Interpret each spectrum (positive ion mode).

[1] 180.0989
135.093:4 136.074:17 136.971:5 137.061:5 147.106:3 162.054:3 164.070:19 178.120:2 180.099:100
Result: Tentative composition C8H15NNaO2+. This scan alone may not settle the call. RT = 2.3 min

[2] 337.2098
120.078:5[C6H11NNa+] 154.091:3 157.133:3 180.099:100[C8H15NNaO2+] 181.103:14 184.075:2 190.073:2 192.101:2 195.115:2 196.064:2 198.107:3 199.024:2 223.104:2 235.127:2 237.117:2 321.144:2 333.030:7 335.170:23
Result: Tentative composition C16H30N2NaO4+. This scan alone may not settle the call. RT = 2.3 min

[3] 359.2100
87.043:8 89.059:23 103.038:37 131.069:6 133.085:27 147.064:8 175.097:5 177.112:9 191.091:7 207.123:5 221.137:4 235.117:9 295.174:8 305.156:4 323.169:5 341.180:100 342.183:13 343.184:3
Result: Likely magnesium adduct ion: MgC17H35O4S+. RT = 2.4 min

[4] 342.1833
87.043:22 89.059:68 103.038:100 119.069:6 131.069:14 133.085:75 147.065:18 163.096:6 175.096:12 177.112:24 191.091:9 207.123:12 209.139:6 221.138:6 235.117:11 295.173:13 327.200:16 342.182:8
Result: Likely magnesium adduct ion: MgC11H30N2O8+. RT = 2.4 min

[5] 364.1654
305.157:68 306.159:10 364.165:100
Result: Tentative composition C21H22N3O3+. This scan alone may not settle the call. RT = 2.4 min

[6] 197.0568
115.004:1 124.028:1 126.043:6 130.044:1 133.033:3 135.047:2 139.052:6 146.041:14 148.057:5 154.030:2 155.048:6[C11H7O+ (H3NaO lost)] 159.048:10 168.054:58[C10H9NaO+•] 174.055:2 174.970:1 177.042:2 195.054:1 197.056:100
Result: Tentative composition C11H10NaO2+. This ion alone may not settle the call. RT = 2.4 min

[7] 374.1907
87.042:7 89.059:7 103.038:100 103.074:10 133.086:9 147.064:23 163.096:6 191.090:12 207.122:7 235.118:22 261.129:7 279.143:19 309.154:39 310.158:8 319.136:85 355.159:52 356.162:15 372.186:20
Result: Low-mass fragments fit 133.086 C6H13O3+, 103.038 C4H7O3+, 89.059 C4H9O2+. RT = 2.4 min

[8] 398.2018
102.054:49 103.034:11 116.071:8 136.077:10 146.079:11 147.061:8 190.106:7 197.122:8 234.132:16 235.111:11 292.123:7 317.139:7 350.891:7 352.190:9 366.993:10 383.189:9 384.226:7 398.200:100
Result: Tentative composition C16H32NO10+. RT = 2.5 min

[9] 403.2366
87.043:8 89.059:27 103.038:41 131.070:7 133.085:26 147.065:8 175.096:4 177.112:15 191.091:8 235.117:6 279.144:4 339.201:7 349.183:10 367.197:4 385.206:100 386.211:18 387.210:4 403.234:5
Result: Likely magnesium adduct ion: MgC14H36N4O6Na+. RT = 2.5 min

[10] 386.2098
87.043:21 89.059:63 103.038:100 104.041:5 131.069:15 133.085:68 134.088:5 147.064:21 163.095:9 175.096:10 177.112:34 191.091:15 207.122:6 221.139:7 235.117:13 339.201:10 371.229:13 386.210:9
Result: Likely magnesium adduct ion: MgC13H34N2O9+. RT = 2.5 min

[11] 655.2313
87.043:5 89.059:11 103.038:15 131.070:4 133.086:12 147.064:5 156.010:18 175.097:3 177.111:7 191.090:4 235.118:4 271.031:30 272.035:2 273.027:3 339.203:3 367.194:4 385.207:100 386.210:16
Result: Low-mass fragments fit 103.038 C4H7O3+, 89.059 C4H9O2+. RT = 2.5 min

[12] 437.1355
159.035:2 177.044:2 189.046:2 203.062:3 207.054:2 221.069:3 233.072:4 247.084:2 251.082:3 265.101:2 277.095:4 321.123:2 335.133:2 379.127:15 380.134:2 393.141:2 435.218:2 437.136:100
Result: Likely metal adduct ion. RT = 2.6 min

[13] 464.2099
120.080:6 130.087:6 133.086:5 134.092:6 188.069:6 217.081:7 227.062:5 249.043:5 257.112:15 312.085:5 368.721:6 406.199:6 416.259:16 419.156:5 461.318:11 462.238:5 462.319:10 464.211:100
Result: Low-mass fragments fit 120.080 C8H10N+. Commonly read as 120.080 (phenylalanine immonium), though other structures fit. RT = 2.6 min

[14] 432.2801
87.043:2 89.059:37[C4H9O2+] 90.062:2 103.037:3 133.085:40[C6H13O3+] 134.088:3 177.112:17[C8H17O4+] 178.115:2 221.138:7[C10H21O5+] 227.104:11 265.164:3 327.201:3 371.227:4 415.254:100[C18H39O10+ (NH3 lost)] 416.257:18 417.259:3 430.237:2 432.280:36[C18H42NO10+ (precursor)]
Result: [M+NH4]+ of C18H38O10, probably Nonaethylene glycol, OCCOCCOCCOCCOCCOCCOCCOCCOCCO. RT = 2.6 min.
Candidates for C18H38O10 [M+NH4]+, with the chance of each: Nonaethylene glycol, OCCOCCOCCOCCOCCOCCOCCOCCOCCO (0.87); something else (0.13)

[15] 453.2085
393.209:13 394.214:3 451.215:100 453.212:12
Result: Tentative composition C18H38KO10+. This ion alone may not settle the call. Some main peaks are unassigned, so the spectrum may be mixed. RT = 2.6 min

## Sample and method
Organism or sample type: Homo sapiens
Mass spectrometer: maXis impact HD
Method: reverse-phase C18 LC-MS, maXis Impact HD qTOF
Extract: 90% ethanol-water
Material: stool (fecal swab)
Study: American Gut Phase 1 - Metabolomics
Keywords: human, stool, fecal, metabolome
